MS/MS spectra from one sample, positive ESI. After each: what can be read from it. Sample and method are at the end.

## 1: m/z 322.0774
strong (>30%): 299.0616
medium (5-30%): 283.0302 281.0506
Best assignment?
Reads as siloxane background ion. Retention 6.8 min.

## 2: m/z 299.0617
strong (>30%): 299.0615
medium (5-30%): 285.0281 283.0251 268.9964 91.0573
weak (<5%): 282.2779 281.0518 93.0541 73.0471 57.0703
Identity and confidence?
Reads as metal adduct ion. Retention 6.8 min.

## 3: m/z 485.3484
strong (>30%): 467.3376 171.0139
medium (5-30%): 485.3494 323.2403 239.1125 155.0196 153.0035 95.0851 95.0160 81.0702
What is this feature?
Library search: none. Formula: undetermined. Precursor loses H2O to 467.3376. Low-mass fragments fit 95.0851 C7H11+, 81.0702 C6H9+. Retention 6.6 min.

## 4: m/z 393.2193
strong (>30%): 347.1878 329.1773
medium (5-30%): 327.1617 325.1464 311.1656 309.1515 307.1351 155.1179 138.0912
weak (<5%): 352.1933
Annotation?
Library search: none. Formula: undetermined. Low-mass fragments fit 155.1179 C8H15N2O+, 138.0912 C8H12NO+. Retention 6.7 min.

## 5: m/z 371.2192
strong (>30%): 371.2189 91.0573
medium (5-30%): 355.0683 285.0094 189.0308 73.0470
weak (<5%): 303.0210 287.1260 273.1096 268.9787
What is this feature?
Reads as siloxane background ion. Retention 6.7 min.

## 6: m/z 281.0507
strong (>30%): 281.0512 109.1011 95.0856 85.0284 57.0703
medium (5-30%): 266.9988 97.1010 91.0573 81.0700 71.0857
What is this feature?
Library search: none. Formula: undetermined. Low-mass fragments fit 85.0284 C4H5O2+, 71.0857 C5H11+, 57.0703 C4H9+. Retention 6.8 min.

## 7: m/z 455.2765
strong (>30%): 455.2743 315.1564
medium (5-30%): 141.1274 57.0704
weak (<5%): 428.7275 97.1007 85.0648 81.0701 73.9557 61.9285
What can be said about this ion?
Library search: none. Formula candidates: C21H44O8P+ (score 0.69, explains 77%); C26H40NaO5+ (score 0.12, explains 77%). Top candidate: [M+H]+ of C21H43O8P. If C21H44O8P+: fragment formulas: 315.1564 C12H28O7P+, 141.1274 C9H17O+, 97.1007 C7H13+, 85.0648 C5H9O+, 81.0701 C6H9+, 57.0704 C4H9+. Retention 6.8 min.

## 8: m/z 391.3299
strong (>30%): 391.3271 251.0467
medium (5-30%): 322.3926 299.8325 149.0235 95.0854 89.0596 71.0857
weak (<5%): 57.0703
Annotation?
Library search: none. Formula: undetermined. Low-mass fragments fit 95.0854 C7H11+, 89.0596 C4H9O2+, 71.0857 C5H11+. Retention 6.6 min.

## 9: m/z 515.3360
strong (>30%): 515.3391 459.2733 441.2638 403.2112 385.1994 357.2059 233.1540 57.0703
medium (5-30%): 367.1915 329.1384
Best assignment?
Best ion formula, uncertain: C31H47O6+. Retention 6.7 min.
Fragment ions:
  m/z 515.3391 C31H47O6+ (precursor)
  m/z 459.2733 C27H39O6+ (loss of C4H8)
  m/z 441.2638 C27H37O5+ (loss of C4H10O)
  m/z 403.2112 C23H31O6+
  m/z 385.1994 C23H29O5+
  m/z 357.2059 C22H29O4+
  m/z 329.1384 C19H21O5+
  m/z 233.1540 C15H21O2+
  m/z 57.0703 C4H9+

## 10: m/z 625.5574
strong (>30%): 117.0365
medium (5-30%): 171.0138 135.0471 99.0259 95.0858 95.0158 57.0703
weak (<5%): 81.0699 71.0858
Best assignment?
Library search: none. Formula candidates: C39H77O3S+ (score 0.22, explains 84%). Low-mass fragments fit 95.0858 C7H11+, 57.0703 C4H9+. Retention 6.4 min.

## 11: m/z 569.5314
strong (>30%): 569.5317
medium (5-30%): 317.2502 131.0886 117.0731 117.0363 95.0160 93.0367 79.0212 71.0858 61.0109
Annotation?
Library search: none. Formula candidates: C36H73O2S+ (score 0.10, explains 89%). Low-mass fragments fit 71.0858 C5H11+. Retention 6.7 min.

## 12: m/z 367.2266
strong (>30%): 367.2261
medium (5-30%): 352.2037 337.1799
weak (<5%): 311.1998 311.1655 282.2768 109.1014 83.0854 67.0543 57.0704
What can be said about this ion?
Ion C24H31O3+, likely [M+H]+ of C24H30O3; structure open. Retention 6.4 min.
Fragment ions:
  m/z 367.2261 C24H31O3+ (precursor)
  m/z 352.2037 C23H28O3+•
  m/z 337.1799 C22H25O3+ (loss of C2H6)
  m/z 311.1998 C21H27O2+ (loss of C3H4O)
  m/z 109.1014 C8H13+
  m/z 83.0854 C6H11+
  m/z 67.0543 C5H7+
  m/z 57.0704 C4H9+

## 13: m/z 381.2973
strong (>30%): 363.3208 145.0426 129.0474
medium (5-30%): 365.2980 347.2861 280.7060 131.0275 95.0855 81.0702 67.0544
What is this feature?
Ion formula C21H42NaO4+; adduct and structure open. Another ion of the same compound would help confirm this. Retention 6.9 min.

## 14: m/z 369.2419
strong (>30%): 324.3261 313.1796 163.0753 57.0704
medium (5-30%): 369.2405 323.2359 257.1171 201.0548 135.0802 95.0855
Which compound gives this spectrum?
Best ion formula, uncertain: C24H33O3+. Retention 6.4 min.
Fragment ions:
  m/z 369.2405 C24H33O3+ (precursor)
  m/z 323.2359 C23H31O+ (loss of CH2O2)
  m/z 313.1796 C20H25O3+ (loss of C4H8)
  m/z 257.1171 C16H17O3+
  m/z 201.0548 C12H9O3+
  m/z 163.0753 C10H11O2+
  m/z 135.0802 C9H11O+
  m/z 95.0855 C7H11+
  m/z 57.0704 C4H9+
Candidates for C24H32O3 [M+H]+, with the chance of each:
  COc1cc(C=Cc2cc(C(C)(C)C)c(O)c(C(C)(C)C)c2)cc(OC)c1: 0.16
  COc1ccc(C=Cc2cc(C(C)(C)C)c(O)c(C(C)(C)C)c2)cc1OC: 0.07
  other: 0.77

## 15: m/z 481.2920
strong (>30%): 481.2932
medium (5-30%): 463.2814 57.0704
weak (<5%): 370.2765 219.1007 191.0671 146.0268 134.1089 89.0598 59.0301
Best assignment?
Best ion formula, uncertain: C28H42NaO5+. Another ion of the same compound would help confirm this. Retention 6.7 min.
Fragment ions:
  m/z 481.2932 C28H42NaO5+ (precursor)
  m/z 463.2814 C28H40NaO4+ (loss of H2O)
  m/z 219.1007 C13H15O3+
  m/z 191.0671 C9H12NaO3+
  m/z 134.1089 C10H14+•
  m/z 57.0704 C4H9+

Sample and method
Mass spectrometer: Q Exactive
This injection: run type: blank
Study: Bacteriophage
